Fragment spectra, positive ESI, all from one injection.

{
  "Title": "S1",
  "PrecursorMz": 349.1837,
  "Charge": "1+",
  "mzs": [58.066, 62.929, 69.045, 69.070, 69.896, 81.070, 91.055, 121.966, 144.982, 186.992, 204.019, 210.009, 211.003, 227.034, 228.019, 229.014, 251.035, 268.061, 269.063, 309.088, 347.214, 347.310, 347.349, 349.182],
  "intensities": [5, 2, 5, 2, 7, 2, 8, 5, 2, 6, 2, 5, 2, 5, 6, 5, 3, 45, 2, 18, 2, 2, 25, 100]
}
Fragments with one fitting formula: 91.055 C7H7+, 69.045 C3H5N2+, 58.066 C3H8N+. Possible markers: 91.055 (benzyl or tropylium). Formula: undetermined. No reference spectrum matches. RT = 281 s

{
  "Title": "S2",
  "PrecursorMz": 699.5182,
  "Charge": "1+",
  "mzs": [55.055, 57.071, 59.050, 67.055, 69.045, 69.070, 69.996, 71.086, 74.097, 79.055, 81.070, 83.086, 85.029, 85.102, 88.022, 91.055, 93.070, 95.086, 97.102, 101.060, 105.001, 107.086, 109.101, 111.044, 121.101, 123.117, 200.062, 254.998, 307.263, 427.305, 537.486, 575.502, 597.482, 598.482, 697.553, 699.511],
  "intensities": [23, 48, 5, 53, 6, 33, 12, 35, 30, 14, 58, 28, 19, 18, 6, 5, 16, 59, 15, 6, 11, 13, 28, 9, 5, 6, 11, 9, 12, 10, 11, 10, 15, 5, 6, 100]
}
Fragments with one fitting formula: 123.117 C9H15+, 121.101 C9H13+, 111.044 C6H7O2+, 109.101 C8H13+, 107.086 C8H11+, 101.060 C5H9O2+, 97.102 C7H13+, 95.086 C7H11+, 93.070 C7H9+, 91.055 C7H7+, 85.102 C6H13+, 85.029 C4H5O2+, 83.086 C6H11+, 81.070 C6H9+, 79.055 C6H7+, 74.097 C4H12N+, 71.086 C5H11+, 69.070 C5H9+, 69.045 C3H5N2+, 67.055 C5H7+, 59.050 C3H7O+, 57.071 C4H9+, 55.055 C4H7+. Formula: undetermined. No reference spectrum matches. RT = 282 s

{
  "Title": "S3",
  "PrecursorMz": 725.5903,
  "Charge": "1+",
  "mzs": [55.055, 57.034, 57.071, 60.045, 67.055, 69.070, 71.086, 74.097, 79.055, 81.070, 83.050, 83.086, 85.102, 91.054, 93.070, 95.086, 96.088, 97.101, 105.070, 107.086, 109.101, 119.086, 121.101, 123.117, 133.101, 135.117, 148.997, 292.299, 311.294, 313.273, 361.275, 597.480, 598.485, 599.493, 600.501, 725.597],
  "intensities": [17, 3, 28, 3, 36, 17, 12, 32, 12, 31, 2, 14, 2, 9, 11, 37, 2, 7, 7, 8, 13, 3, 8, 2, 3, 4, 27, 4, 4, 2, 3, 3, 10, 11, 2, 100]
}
Fragments with one fitting formula: 135.117 C10H15+, 133.101 C10H13+, 123.117 C9H15+, 121.101 C9H13+, 119.086 C9H11+, 109.101 C8H13+, 107.086 C8H11+, 105.070 C8H9+, 97.101 C7H13+, 95.086 C7H11+, 93.070 C7H9+, 91.054 C7H7+, 85.102 C6H13+, 83.086 C6H11+, 83.050 C5H7O+, 81.070 C6H9+, 79.055 C6H7+, 74.097 C4H12N+, 71.086 C5H11+, 69.070 C5H9+, 67.055 C5H7+, 60.045 C2H6NO+, 57.071 C4H9+, 57.034 C3H5O+, 55.055 C4H7+. Possible markers: 91.054 (benzyl or tropylium). Formula: undetermined. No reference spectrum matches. RT = 285 s

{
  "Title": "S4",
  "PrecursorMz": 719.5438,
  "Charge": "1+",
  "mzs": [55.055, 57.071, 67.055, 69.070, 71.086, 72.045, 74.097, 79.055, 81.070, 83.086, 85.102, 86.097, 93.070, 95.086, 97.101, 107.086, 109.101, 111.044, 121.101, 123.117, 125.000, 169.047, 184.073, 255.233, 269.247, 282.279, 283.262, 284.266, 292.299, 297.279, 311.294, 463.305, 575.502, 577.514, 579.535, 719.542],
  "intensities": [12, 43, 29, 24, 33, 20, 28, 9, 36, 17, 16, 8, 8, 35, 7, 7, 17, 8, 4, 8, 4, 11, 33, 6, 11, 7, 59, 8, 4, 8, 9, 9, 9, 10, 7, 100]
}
Fragments with one fitting formula: 123.117 C9H15+, 121.101 C9H13+, 111.044 C6H7O2+, 109.101 C8H13+, 107.086 C8H11+, 97.101 C7H13+, 95.086 C7H11+, 93.070 C7H9+, 86.097 C5H12N+, 85.102 C6H13+, 83.086 C6H11+, 81.070 C6H9+, 79.055 C6H7+, 74.097 C4H12N+, 72.045 C3H6NO+, 71.086 C5H11+, 69.070 C5H9+, 67.055 C5H7+, 57.071 C4H9+, 55.055 C4H7+. Formula: undetermined. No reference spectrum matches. RT = 287 s

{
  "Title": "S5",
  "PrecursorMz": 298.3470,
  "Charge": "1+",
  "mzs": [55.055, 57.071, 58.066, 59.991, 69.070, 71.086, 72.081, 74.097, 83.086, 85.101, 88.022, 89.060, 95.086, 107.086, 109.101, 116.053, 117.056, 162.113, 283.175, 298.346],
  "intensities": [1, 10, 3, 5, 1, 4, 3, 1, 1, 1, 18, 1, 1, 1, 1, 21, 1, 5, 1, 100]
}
Tentative composition C20H44N+. This spectrum alone may not be enough to confirm it. RT = 288 s

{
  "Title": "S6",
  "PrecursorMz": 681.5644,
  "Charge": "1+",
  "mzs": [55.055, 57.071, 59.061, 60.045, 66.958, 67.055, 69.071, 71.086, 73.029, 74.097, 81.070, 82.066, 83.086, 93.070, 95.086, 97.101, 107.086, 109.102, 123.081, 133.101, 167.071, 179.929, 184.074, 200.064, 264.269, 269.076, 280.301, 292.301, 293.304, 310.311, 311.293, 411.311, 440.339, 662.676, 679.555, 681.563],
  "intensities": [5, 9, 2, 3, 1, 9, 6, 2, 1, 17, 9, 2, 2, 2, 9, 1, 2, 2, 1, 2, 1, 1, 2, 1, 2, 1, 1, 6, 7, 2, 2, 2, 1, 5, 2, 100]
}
Fragments with one fitting formula: 133.101 C10H13+, 123.081 C8H11O+, 109.102 C8H13+, 107.086 C8H11+, 97.101 C7H13+, 95.086 C7H11+, 93.070 C7H9+, 83.086 C6H11+, 82.066 C5H8N+, 81.070 C6H9+, 74.097 C4H12N+, 73.029 C3H5O2+, 71.086 C5H11+, 69.071 C5H9+, 67.055 C5H7+, 60.045 C2H6NO+, 59.061 C2H7N2+, 57.071 C4H9+, 55.055 C4H7+. Formula: undetermined. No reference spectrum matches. RT = 288 s

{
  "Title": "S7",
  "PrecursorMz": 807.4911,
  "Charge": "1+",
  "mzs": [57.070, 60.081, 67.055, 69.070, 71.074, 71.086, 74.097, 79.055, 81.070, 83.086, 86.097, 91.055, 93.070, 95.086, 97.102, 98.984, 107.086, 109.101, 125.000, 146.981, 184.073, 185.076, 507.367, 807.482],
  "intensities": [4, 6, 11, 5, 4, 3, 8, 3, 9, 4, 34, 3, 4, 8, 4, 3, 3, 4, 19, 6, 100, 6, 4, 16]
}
Fragments with one fitting formula: 95.086 C7H11+, 86.097 C5H12N+, 81.070 C6H9+, 74.097 C4H12N+, 67.055 C5H7+, 60.081 C3H10N+. Formula: undetermined. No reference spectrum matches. RT = 289 s

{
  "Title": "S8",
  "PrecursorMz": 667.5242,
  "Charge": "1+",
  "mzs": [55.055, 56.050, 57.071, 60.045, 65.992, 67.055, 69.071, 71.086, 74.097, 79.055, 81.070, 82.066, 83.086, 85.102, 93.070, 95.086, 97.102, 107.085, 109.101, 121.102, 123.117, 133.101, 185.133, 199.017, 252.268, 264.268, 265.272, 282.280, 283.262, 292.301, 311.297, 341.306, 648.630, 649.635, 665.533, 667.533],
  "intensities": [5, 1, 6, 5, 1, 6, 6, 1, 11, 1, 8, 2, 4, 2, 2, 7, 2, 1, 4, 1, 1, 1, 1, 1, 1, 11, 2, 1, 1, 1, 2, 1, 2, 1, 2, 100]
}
Fragments with one fitting formula: 133.101 C10H13+, 123.117 C9H15+, 121.102 C9H13+, 109.101 C8H13+, 107.085 C8H11+, 97.102 C7H13+, 95.086 C7H11+, 93.070 C7H9+, 85.102 C6H13+, 83.086 C6H11+, 82.066 C5H8N+, 81.070 C6H9+, 79.055 C6H7+, 74.097 C4H12N+, 71.086 C5H11+, 69.071 C5H9+, 67.055 C5H7+, 60.045 C2H6NO+, 57.071 C4H9+, 56.050 C3H6N+, 55.055 C4H7+. Tentative formulas, best first: C38H71N2O7+ (score 0.09, explains 86%). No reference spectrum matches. RT = 291 s

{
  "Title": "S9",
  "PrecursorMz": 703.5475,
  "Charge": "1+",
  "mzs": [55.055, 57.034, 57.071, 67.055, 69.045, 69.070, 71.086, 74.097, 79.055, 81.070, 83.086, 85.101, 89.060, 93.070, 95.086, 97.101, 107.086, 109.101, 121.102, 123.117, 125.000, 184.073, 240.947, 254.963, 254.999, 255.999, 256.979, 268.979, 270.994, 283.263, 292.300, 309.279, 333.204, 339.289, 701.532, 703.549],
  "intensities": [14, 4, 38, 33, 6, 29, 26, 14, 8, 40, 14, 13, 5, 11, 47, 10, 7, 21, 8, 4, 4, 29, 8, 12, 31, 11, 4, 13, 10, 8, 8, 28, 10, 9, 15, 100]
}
Tentative composition C39H77NO7P+. The selected precursor is its M+1 isotope peak. RT = 291 s

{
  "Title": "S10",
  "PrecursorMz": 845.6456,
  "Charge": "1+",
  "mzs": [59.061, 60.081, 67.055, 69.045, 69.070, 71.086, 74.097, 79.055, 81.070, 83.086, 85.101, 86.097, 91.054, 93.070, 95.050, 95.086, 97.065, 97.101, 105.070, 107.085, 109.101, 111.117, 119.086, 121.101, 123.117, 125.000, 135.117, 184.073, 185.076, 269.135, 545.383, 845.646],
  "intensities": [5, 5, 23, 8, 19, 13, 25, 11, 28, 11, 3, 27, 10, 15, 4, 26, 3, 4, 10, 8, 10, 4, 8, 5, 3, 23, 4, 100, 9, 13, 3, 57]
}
Fragments with one fitting formula: 119.086 C9H11+, 109.101 C8H13+, 107.085 C8H11+, 105.070 C8H9+, 95.086 C7H11+, 93.070 C7H9+, 91.054 C7H7+, 86.097 C5H12N+, 83.086 C6H11+, 81.070 C6H9+, 79.055 C6H7+, 74.097 C4H12N+, 71.086 C5H11+, 69.070 C5H9+, 69.045 C3H5N2+, 67.055 C5H7+. Formula: undetermined. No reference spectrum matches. RT = 291 s

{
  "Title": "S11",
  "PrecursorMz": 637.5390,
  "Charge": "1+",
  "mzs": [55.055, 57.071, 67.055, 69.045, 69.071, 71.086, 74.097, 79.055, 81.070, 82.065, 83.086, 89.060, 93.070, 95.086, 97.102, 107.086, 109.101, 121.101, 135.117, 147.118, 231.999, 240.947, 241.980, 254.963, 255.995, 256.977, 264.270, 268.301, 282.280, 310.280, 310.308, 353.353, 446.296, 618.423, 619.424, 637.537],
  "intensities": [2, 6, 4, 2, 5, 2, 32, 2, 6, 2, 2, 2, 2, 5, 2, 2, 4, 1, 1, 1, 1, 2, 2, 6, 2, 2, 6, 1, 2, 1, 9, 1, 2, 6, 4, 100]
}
Fragments with one fitting formula: 109.101 C8H13+, 107.086 C8H11+, 95.086 C7H11+, 93.070 C7H9+, 89.060 C4H9O2+, 82.065 C5H8N+, 81.070 C6H9+, 79.055 C6H7+, 74.097 C4H12N+, 71.086 C5H11+, 69.071 C5H9+, 69.045 C3H5N2+, 67.055 C5H7+, 57.071 C4H9+, 55.055 C4H7+. Formula: undetermined. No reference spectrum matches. RT = 292 s

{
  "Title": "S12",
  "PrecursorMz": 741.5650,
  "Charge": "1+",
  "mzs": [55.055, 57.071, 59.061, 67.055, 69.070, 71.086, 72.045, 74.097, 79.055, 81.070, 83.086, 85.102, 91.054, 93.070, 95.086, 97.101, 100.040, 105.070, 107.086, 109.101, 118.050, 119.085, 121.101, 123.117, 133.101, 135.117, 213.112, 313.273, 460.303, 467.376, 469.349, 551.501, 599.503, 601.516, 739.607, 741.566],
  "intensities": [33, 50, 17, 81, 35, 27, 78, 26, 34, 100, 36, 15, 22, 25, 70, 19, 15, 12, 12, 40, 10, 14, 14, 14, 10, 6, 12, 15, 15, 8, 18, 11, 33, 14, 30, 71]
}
Fragments with one fitting formula: 135.117 C10H15+, 133.101 C10H13+, 123.117 C9H15+, 121.101 C9H13+, 119.085 C9H11+, 118.050 C4H8NO3+, 109.101 C8H13+, 107.086 C8H11+, 105.070 C8H9+, 100.040 C4H6NO2+, 97.101 C7H13+, 95.086 C7H11+, 93.070 C7H9+, 91.054 C7H7+, 85.102 C6H13+, 83.086 C6H11+, 81.070 C6H9+, 79.055 C6H7+, 74.097 C4H12N+, 72.045 C3H6NO+, 71.086 C5H11+, 69.070 C5H9+, 67.055 C5H7+, 59.061 C2H7N2+, 57.071 C4H9+, 55.055 C4H7+. Possible markers: 91.054 (benzyl or tropylium). Tentative formulas, best first: C41H77N2O9+ (score 0.12, explains 92%). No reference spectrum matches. RT = 292 s

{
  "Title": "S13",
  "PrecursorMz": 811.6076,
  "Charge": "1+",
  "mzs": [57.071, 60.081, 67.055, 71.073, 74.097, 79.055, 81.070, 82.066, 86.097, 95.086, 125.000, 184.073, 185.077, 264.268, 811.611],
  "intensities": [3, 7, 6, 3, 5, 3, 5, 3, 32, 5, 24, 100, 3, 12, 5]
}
Fragments with one fitting formula: 95.086 C7H11+, 86.097 C5H12N+, 81.070 C6H9+, 67.055 C5H7+, 60.081 C3H10N+. Formula: undetermined. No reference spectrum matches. RT = 293 s

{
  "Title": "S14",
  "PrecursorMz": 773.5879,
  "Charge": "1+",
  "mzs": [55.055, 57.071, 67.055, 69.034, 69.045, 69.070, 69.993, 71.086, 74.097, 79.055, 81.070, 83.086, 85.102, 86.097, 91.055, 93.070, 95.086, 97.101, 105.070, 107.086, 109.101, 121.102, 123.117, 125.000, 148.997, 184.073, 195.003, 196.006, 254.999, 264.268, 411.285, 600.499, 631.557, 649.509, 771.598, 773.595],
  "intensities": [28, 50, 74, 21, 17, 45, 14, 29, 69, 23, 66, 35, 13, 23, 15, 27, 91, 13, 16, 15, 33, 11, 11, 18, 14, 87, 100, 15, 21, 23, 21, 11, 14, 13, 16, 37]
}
Fragments with one fitting formula: 123.117 C9H15+, 121.102 C9H13+, 109.101 C8H13+, 107.086 C8H11+, 105.070 C8H9+, 97.101 C7H13+, 95.086 C7H11+, 93.070 C7H9+, 91.055 C7H7+, 86.097 C5H12N+, 85.102 C6H13+, 83.086 C6H11+, 81.070 C6H9+, 79.055 C6H7+, 74.097 C4H12N+, 71.086 C5H11+, 69.070 C5H9+, 69.045 C3H5N2+, 69.034 C4H5O+, 67.055 C5H7+, 57.071 C4H9+, 55.055 C4H7+. Formula: undetermined. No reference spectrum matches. RT = 294 s

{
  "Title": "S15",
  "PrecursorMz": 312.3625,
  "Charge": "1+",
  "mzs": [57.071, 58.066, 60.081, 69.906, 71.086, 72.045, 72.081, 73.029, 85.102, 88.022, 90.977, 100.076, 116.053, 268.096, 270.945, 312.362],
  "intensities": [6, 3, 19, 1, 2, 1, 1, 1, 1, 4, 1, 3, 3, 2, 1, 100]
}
[M]+ of C21H46N; a weak lead is trimethyl(octadecyl)azanium, CCCCCCCCCCCCCCCCCC[N+](C)(C)C or something close to it. Likely class: Organonitrogen compounds. RT = 294 s.
Assigned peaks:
  57.071 = C4H9+
  58.066 = C3H8N+
  60.081 = C3H10N+
  71.086 = C5H11+
  72.081 = C4H10N+
  85.102 = C6H13+
  312.362 = precursor
Structure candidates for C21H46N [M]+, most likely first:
  trimethyl(octadecyl)azanium, CCCCCCCCCCCCCCCCCC[N+](C)(C)C (0.67)
  something else (0.33)

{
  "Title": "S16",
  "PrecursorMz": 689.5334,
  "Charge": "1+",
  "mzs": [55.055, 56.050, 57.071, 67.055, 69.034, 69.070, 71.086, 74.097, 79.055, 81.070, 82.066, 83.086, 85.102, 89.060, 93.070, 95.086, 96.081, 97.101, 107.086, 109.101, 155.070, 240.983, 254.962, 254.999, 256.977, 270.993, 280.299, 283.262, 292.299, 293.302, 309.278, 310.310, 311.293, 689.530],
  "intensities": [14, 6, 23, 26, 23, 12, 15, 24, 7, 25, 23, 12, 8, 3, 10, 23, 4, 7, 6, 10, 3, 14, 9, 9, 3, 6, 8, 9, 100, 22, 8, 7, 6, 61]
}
Fragments with one fitting formula: 109.101 C8H13+, 107.086 C8H11+, 97.101 C7H13+, 95.086 C7H11+, 93.070 C7H9+, 85.102 C6H13+, 83.086 C6H11+, 82.066 C5H8N+, 81.070 C6H9+, 79.055 C6H7+, 74.097 C4H12N+, 71.086 C5H11+, 69.070 C5H9+, 69.034 C4H5O+, 67.055 C5H7+, 57.071 C4H9+, 56.050 C3H6N+, 55.055 C4H7+. Formula: undetermined. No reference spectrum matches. RT = 294 s

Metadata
Mass spectrometer: Q Exactive Plus
Run type: standard
Method: C8 reverse phase, positive mode ddMS2, Q Exactive Plus
Title: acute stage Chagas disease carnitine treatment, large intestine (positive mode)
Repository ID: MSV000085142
